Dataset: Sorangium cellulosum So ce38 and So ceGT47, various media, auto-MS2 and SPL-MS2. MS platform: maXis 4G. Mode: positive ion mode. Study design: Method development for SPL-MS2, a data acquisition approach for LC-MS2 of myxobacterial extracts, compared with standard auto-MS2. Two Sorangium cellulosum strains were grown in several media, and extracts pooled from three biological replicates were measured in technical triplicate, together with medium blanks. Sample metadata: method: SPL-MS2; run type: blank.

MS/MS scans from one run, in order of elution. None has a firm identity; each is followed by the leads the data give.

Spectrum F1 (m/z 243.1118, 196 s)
peakList = {160.112: (74, "C11H14N+ (loss of C3HNO2)"), 187.124: (100, "C12H15N2+ (loss of C2O2)"), 215.119: (84, "C13H15N2O+ (loss of CO)")}
Best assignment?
Likely formula C14H14N2O2 ([M+H]+, ion C14H15N2O2+). Confidence 0.90.

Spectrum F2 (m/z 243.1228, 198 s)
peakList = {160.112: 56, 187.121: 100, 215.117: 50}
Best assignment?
Likely formula C13H14N4O ([M+H]+, ion C13H15N4O+).

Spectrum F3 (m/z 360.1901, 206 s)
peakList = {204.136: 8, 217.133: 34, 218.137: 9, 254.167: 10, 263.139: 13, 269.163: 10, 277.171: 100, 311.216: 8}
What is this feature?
Ranked ion formulas (unconfirmed): C19H26N3O4+ (92% of fragment height). If right, neutral C19H25N3O4, [M+H]+. Under C19H26N3O4+: assigned ions: 269.163 C17H21N2O+, 263.139 C14H19N2O3+, 217.133 C13H17N2O+.

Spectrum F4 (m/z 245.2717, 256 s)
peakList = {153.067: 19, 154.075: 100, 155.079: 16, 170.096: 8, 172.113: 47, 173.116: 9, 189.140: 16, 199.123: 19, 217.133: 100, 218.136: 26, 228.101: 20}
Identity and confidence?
Unknown.

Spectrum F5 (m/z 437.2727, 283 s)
peakList = {183.149: (44, "C10H19N2O+"), 211.145: (100, "C11H19N2O2+"), 212.147: 7, 229.155: (18, "C11H21N2O3+"), 324.227: (18, "C17H30N3O3+"), 326.207: (18, "C16H28N3O4+"), 327.209: 4}
What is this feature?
Ion formula probably C22H37N4O5+. Confidence 0.62.
